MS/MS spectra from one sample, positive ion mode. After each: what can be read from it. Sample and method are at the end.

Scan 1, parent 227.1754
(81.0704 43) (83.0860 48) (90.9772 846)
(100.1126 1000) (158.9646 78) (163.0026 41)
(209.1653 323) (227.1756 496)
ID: Ion formula probably C12H23N2O2+. The call may need more than this one scan. Estimated probability 0.69. It comes off at 515 s.
Peak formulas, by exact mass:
81.0704 = C6H9+
83.0860 = C6H11+
100.1126 = C6H14N+
209.1653 = C12H21N2O+ loss of H2O
227.1756 = precursor

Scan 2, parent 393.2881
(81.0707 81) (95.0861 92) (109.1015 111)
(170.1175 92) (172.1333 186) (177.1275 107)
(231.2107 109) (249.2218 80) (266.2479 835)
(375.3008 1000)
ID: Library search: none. No confident formula. By mass alone: 172.1333 C9H18NO2+, 170.1175 C9H16NO2+, 109.1015 C8H13+, 95.0861 C7H11+. It comes off at 517 s.

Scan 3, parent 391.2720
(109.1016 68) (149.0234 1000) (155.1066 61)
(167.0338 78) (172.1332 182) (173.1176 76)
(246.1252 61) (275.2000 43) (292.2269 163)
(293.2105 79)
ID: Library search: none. No confident formula. By mass alone: 173.1176 C9H17O3+, 172.1332 C9H18NO2+, 155.1066 C9H15O2+, 109.1016 C8H13+. It comes off at 554 s.

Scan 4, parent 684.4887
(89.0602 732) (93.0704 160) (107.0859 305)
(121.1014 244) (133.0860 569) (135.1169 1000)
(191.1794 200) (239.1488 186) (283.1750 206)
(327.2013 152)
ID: Ion formula probably C34H70NO12+. Estimated probability 0.70. It comes off at 580 s.
Peak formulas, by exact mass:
89.0602 = C4H9O2+
93.0704 = C7H9+
107.0859 = C8H11+
121.1014 = C9H13+
133.0860 = C6H13O3+
135.1169 = C10H15+
191.1794 = C14H23+
239.1488 = C10H23O6+
283.1750 = C12H27O7+
327.2013 = C14H31O8+
Possible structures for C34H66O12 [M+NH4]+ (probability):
0.38 CC(C)CC(C)(C#CC(C)(CC(C)C)OCCOCCOCCOCCOCCO)OCCOCCOCCOCCOCCO
0.62 something else

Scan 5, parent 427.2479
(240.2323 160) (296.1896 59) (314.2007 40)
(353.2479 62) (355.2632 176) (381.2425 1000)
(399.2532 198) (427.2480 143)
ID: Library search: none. No confident formula. Mass differences fit CO to 399.2532, CH2O2 to 381.2425. It comes off at 508 s.

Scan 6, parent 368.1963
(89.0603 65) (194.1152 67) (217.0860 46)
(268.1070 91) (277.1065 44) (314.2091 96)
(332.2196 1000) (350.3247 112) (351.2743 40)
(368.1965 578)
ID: Ion formula probably C18H32ClNNaO3+. Estimated probability 0.57. It comes off at 563 s.
Peak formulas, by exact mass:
194.1152 = C9H17NNaO2+
332.2196 = C18H31NNaO3+ loss of HCl
368.1965 = precursor

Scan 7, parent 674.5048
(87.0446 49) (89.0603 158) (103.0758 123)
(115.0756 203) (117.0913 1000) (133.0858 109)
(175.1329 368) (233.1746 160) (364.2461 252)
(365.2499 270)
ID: [M+NH4]+ of C33H68O12; best candidate, uncertain: PPG (11), CC(O)COC(C)COC(C)COC(C)COC(C)COC(C)COC(C)COC(C)COC(C)COC(C)COC(C)CO. Estimated probability 0.67. It comes off at 571 s.
Peak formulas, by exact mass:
87.0446 = C4H7O2+
89.0603 = C4H9O2+
103.0758 = C5H11O2+
115.0756 = C6H11O2+
117.0913 = C6H13O2+
133.0858 = C6H13O3+
175.1329 = C9H19O3+
233.1746 = C12H25O4+
Possible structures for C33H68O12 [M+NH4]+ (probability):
0.67 PPG (11), CC(O)COC(C)COC(C)COC(C)COC(C)COC(C)COC(C)COC(C)COC(C)COC(C)COC(C)CO
0.33 something else

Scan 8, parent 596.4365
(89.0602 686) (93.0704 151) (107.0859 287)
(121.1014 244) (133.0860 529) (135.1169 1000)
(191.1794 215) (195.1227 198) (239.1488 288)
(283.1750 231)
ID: Ion formula probably C30H62NO10+. Estimated probability 0.52. It comes off at 580 s.
Peak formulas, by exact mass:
89.0602 = C4H9O2+
93.0704 = C7H9+
107.0859 = C8H11+
121.1014 = C9H13+
133.0860 = C6H13O3+
135.1169 = C10H15+
191.1794 = C14H23+
195.1227 = C8H19O5+
239.1488 = C10H23O6+
283.1750 = C12H27O7+

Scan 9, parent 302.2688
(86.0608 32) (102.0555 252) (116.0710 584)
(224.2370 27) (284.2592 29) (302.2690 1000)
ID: Likely CCCCCCCCCCCCCNC(C(=O)O)C(C)O or a close isomer (C17H35NO3, [M+H]+). Estimated probability 0.72. It comes off at 574 s.
Peak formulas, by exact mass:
86.0608 = C4H8NO+
102.0555 = C4H8NO2+
116.0710 = C5H10NO2+
224.2370 = C15H30N+ loss of C2H6O3
284.2592 = C17H34NO2+ loss of H2O
302.2690 = precursor
Possible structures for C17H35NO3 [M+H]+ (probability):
0.72 CCCCCCCCCCCCCNC(C(=O)O)C(C)O
0.28 something else

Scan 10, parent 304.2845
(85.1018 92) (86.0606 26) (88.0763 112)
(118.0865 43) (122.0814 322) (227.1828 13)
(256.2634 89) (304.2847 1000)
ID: [M+H]+ of C17H37NO3; a weak lead is N,N-bis(2-hydroxyethyl)tridecan-1-amine oxide, CCCCCCCCCCCCC[N+]([O-])(CCO)CCO or something close to it. Estimated probability 0.65. It comes off at 541 s.
Peak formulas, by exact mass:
85.1018 = C6H13+
86.0606 = C4H8NO+
88.0763 = C4H10NO+
118.0865 = C5H12NO2+
122.0814 = C4H12NO3+
256.2634 = C16H34NO+ loss of CH4O2
304.2847 = precursor
Possible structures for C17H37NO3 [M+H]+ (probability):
0.65 N,N-bis(2-hydroxyethyl)tridecan-1-amine oxide, CCCCCCCCCCCCC[N+]([O-])(CCO)CCO
0.35 something else

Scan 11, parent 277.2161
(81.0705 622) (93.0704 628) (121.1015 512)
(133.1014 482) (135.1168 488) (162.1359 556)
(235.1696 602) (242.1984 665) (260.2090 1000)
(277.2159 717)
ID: The ion is C18H29O2+. Estimated probability 1.00. It comes off at 557 s.
Peak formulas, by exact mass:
81.0705 = C6H9+
93.0704 = C7H9+
121.1015 = C9H13+
133.1014 = C10H13+
135.1168 = C10H15+
235.1696 = C15H23O2+ loss of C3H6
277.2159 = precursor

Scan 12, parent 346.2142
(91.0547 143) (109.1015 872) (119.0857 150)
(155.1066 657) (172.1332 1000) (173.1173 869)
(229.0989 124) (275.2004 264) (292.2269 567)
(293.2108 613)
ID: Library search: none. No confident formula. By mass alone: 173.1173 C9H17O3+, 172.1332 C9H18NO2+, 155.1066 C9H15O2+, 119.0857 C9H11+, 109.1015 C8H13+, 91.0547 C7H7+. It comes off at 552 s.

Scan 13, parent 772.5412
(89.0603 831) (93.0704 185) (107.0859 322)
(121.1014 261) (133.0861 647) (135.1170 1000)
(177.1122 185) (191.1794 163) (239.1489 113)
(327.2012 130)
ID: Ion formula probably C38H78NO14+. The call may need more than this one scan. Estimated probability 0.69. It comes off at 581 s.
Peak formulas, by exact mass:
89.0603 = C4H9O2+
93.0704 = C7H9+
107.0859 = C8H11+
121.1014 = C9H13+
133.0861 = C6H13O3+
135.1170 = C10H15+
177.1122 = C8H17O4+
191.1794 = C14H23+
239.1489 = C10H23O6+
327.2012 = C14H31O8+

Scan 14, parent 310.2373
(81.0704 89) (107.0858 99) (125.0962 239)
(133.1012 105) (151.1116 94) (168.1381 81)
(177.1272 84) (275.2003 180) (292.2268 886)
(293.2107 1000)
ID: The ion is C18H32NO3+. A better scan would help confirm this. It comes off at 579 s.

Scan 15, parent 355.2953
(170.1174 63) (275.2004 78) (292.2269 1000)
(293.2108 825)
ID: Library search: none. Ranked ion formulas (unconfirmed): C20H39N2O3+ (score 0.43, explains 75%). It comes off at 568 s.

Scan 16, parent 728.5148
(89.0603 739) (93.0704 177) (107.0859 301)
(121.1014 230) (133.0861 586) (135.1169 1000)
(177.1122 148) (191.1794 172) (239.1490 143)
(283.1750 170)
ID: Ion formula probably C36H74NO13+. The call may need more than this one scan. Estimated probability 0.71. It comes off at 580 s.
Peak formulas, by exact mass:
89.0603 = C4H9O2+
93.0704 = C7H9+
107.0859 = C8H11+
121.1014 = C9H13+
133.0861 = C6H13O3+
135.1169 = C10H15+
177.1122 = C8H17O4+
191.1794 = C14H23+
239.1490 = C10H23O6+
283.1750 = C12H27O7+
Possible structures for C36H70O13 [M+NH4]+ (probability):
0.10 CCCCCCCCCC(=O)OCCOCCOCCOCCOCCOCCOCCOCCOCCOCCOC(=O)CCCCC
0.07 CCCCC(CC)C(=O)OCCOCCOCCOCCOCCOCCOCCOCCOCCOCCOC(=O)C(CC)CCCC
0.04 CCCCCCCC(=O)OCCOCCOCCOCCOCCOCCOCCOCCOCCOCCOC(=O)C(CC)CCCC
0.79 something else

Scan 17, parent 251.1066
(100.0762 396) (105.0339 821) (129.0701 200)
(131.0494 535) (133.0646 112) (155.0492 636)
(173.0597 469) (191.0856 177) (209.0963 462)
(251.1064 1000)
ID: Ion C17H15O2+, likely [M+H]+ of C17H14O2; structure open. Estimated probability 0.84. It comes off at 560 s.
Peak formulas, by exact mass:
105.0339 = C7H5O+
129.0701 = C10H9+
131.0494 = C9H7O+
133.0646 = C9H9O+
155.0492 = C11H7O+ loss of C6H8O
173.0597 = C11H9O2+ loss of C6H6
191.0856 = C15H11+ loss of C2H4O2
209.0963 = C15H13O+ loss of C2H2O
251.1064 = precursor
Possible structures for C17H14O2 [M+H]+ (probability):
0.07 2-benzylidene-1-phenylbutane-1,3-dione, CC(=O)C(=Cc1ccccc1)C(=O)c1ccccc1
0.07 3-(2-acetylphenyl)-1-phenylprop-2-en-1-one, CC(=O)c1ccccc1C=CC(=O)c1ccccc1
0.86 something else

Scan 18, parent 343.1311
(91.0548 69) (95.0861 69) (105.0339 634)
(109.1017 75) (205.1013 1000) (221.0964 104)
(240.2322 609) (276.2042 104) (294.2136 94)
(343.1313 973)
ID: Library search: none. No confident formula. By mass alone: 109.1017 C8H13+, 95.0861 C7H11+, 91.0548 C7H7+. It comes off at 576 s.

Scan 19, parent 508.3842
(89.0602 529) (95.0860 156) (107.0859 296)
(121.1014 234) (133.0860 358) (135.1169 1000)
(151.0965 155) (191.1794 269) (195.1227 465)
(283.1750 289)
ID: Ion C26H54NO8+, likely [M+NH4]+ of C26H50O8; structure open. Estimated probability 0.77. It comes off at 578 s.
Peak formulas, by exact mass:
89.0602 = C4H9O2+
95.0860 = C7H11+
107.0859 = C8H11+
121.1014 = C9H13+
133.0860 = C6H13O3+
135.1169 = C10H15+
151.0965 = C6H15O4+
191.1794 = C14H23+
195.1227 = C8H19O5+
283.1750 = C12H27O7+

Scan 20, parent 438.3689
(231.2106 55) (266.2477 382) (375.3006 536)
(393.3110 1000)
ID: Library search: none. Ranked ion formulas (unconfirmed): C25H48N3O3+ (score 0.84, explains 95%). Top candidate: [M+H]+ of C25H47N3O3. Assuming C25H48N3O3+: fragment formulas: 393.3110 C23H41N2O3+, 375.3006 C23H39N2O2+, 266.2477 C17H32NO+, 231.2106 C17H27+. Mass differences fit C2H7N to 393.3110. It comes off at 528 s.

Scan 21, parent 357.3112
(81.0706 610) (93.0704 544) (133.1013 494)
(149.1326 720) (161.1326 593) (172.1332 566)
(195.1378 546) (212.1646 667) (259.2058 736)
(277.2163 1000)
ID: Ion formula probably C20H41N2O3+. The call may need more than this one scan. Estimated probability 0.62. It comes off at 542 s.
Peak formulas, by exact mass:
81.0706 = C6H9+
93.0704 = C7H9+
133.1013 = C10H13+
149.1326 = C11H17+
161.1326 = C12H17+
172.1332 = C9H18NO2+
195.1378 = C12H19O2+
212.1646 = C12H22NO2+
Possible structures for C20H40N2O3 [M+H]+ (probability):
0.18 carboxymethyl-dimethyl-[3-(tridecanoylamino)propyl]azanium, CCCCCCCCCCCCC(=O)NCCC[N+](C)(C)CC(=O)[O-]
0.12 2,5-diaminopentanoic acid pentadecanoic acid, CCCCCCCCCCCCCCC(=O)NC(CCCN)C(=O)O
0.70 something else

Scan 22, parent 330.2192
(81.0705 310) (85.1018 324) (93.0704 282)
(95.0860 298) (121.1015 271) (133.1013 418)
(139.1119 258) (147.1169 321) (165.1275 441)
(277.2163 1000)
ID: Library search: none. No confident formula. By mass alone: 165.1275 C11H17O+, 147.1169 C11H15+, 139.1119 C9H15O+, 133.1013 C10H13+, 121.1015 C9H13+, 95.0860 C7H11+, 93.0704 C7H9+, 85.1018 C6H13+, 81.0705 C6H9+. It comes off at 554 s.

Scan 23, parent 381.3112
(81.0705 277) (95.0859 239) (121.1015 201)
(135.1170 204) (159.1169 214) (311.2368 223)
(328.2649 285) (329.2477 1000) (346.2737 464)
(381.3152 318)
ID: Ion formula probably C22H41N2O3+. The call may need more than this one scan. Estimated probability 0.55. It comes off at 558 s.
Peak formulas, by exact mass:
81.0705 = C6H9+
95.0859 = C7H11+
121.1015 = C9H13+
135.1170 = C10H15+
159.1169 = C12H15+
328.2649 = C22H34NO+ loss of 2 H2O + NH3
346.2737 = C22H36NO2+ loss of H2O + NH3
381.3152 = precursor

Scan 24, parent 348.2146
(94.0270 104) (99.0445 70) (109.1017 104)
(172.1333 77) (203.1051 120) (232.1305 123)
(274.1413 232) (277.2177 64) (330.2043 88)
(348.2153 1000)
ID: Ion formula probably C18H31NNaO4+. Estimated probability 0.60. It comes off at 522 s.
Peak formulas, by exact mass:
94.0270 = C3H5NNaO+
99.0445 = C5H7O2+
109.1017 = C8H13+
172.1333 = C9H18NO2+
203.1051 = C11H16NaO2+
232.1305 = C12H19NNaO2+
274.1413 = C14H21NNaO3+ loss of C4H10O
277.2177 = C18H29O2+ loss of H2NNaO2
330.2043 = C18H29NNaO3+ loss of H2O
348.2153 = precursor

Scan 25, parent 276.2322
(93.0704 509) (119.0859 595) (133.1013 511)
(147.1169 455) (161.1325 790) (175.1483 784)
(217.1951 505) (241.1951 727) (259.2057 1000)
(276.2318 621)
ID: Tentatively the lipid FA 18:4 amide (C18H29NO, [M+H]+). Estimated probability 0.51. It comes off at 559 s.
Peak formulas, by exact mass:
93.0704 = C7H9+
119.0859 = C9H11+
133.1013 = C10H13+
147.1169 = C11H15+
161.1325 = C12H17+
175.1483 = C13H19+
217.1951 = C16H25+ loss of C2H5NO
241.1951 = C18H25+ loss of H2O + NH3
259.2057 = C18H27O+ loss of NH3
276.2318 = precursor

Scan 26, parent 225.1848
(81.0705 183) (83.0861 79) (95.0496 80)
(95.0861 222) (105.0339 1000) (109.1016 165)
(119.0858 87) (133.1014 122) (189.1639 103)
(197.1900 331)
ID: Ion formula probably C14H25O2+. It comes off at 532 s.

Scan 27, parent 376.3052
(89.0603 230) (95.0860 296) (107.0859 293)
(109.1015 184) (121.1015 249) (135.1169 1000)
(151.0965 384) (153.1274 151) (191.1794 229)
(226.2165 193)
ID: Ion C20H42NO5+, likely [M+NH4]+ of C20H38O5; structure open. Estimated probability 0.89. It comes off at 577 s.
Peak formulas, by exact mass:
95.0860 = C7H11+
107.0859 = C8H11+
109.1015 = C8H13+
121.1015 = C9H13+
135.1169 = C10H15+
151.0965 = C6H15O4+
153.1274 = C10H17O+
191.1794 = C14H23+
226.2165 = C14H28NO+

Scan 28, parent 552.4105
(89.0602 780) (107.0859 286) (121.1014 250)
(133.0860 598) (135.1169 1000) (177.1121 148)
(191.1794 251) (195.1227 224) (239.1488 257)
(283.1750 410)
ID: Ion formula probably C28H58NO9+. Estimated probability 0.64. It comes off at 582 s.
Peak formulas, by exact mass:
89.0602 = C4H9O2+
107.0859 = C8H11+
121.1014 = C9H13+
133.0860 = C6H13O3+
135.1169 = C10H15+
177.1121 = C8H17O4+
191.1794 = C14H23+
195.1227 = C8H19O5+
239.1488 = C10H23O6+
283.1750 = C12H27O7+

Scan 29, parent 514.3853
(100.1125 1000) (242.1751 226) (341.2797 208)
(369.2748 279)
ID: Ion formula probably C27H52N3O6+. Estimated probability 0.73. It comes off at 543 s.
Peak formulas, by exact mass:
100.1125 = C6H14N+
242.1751 = C13H24NO3+
341.2797 = C19H37N2O3+
369.2748 = C20H37N2O4+

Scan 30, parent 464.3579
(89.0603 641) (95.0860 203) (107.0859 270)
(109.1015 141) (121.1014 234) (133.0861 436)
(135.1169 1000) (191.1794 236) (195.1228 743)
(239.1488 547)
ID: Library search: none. Ranked ion formulas (unconfirmed): C24H50NO7+ (score 0.85, explains 100%). Top candidate: [M+NH4]+ of C24H46O7. Assuming C24H50NO7+: peaks explained: 239.1488 C10H23O6+, 195.1228 C8H19O5+, 191.1794 C14H23+, 135.1169 C10H15+, 121.1014 C9H13+, 109.1015 C8H13+, 107.0859 C8H11+, 95.0860 C7H11+. It comes off at 582 s.

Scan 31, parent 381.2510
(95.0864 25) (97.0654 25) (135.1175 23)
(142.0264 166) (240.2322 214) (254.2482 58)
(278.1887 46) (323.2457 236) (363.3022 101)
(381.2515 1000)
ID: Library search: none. No confident formula. Mass differences fit C2H8NO4P to 240.2322. By mass alone: 135.1175 C10H15+, 97.0654 C6H9O+. It comes off at 509 s.

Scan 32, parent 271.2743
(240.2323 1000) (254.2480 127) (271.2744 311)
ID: [M+H]+ of C16H34N2O; a weak lead is N-[3-(methylamino)propyl]dodecanamide, CCCCCCCCCCCC(=O)NCCCNC or something close to it. Estimated probability 0.67. It comes off at 517 s.
Peak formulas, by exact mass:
240.2323 = C15H30NO+ loss of CH5N
254.2480 = C16H32NO+ loss of NH3
271.2744 = precursor
Possible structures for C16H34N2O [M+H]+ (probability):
0.67 N-[3-(methylamino)propyl]dodecanamide, CCCCCCCCCCCC(=O)NCCCNC
0.33 something else

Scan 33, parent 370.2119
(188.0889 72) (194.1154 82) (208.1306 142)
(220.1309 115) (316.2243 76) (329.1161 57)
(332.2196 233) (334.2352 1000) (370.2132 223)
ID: Ion formula probably C18H34ClNNaO3+. Estimated probability 0.57. It comes off at 566 s.
Peak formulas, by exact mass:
194.1154 = C9H17NNaO2+
208.1306 = C10H19NNaO2+
220.1309 = C11H19NNaO2+
334.2352 = C18H33NNaO3+ loss of HCl
370.2132 = precursor

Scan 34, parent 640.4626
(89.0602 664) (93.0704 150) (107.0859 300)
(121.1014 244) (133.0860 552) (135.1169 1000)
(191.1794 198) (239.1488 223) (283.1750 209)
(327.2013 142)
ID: Ion formula probably C32H66NO11+. The call may need more than this one scan. Estimated probability 0.79. It comes off at 579 s.
Peak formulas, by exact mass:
89.0602 = C4H9O2+
93.0704 = C7H9+
107.0859 = C8H11+
121.1014 = C9H13+
133.0860 = C6H13O3+
135.1169 = C10H15+
191.1794 = C14H23+
239.1488 = C10H23O6+
283.1750 = C12H27O7+
327.2013 = C14H31O8+

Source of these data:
Source given for the study: environmental samples
Acquired on: Q Exactive
Preparation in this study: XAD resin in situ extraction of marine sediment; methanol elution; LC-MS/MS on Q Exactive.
Material: marine sediment
Extract: XAD resin in situ extraction
Title: LC-MS/MS of XAD in situ extraction of marine sediment
Repository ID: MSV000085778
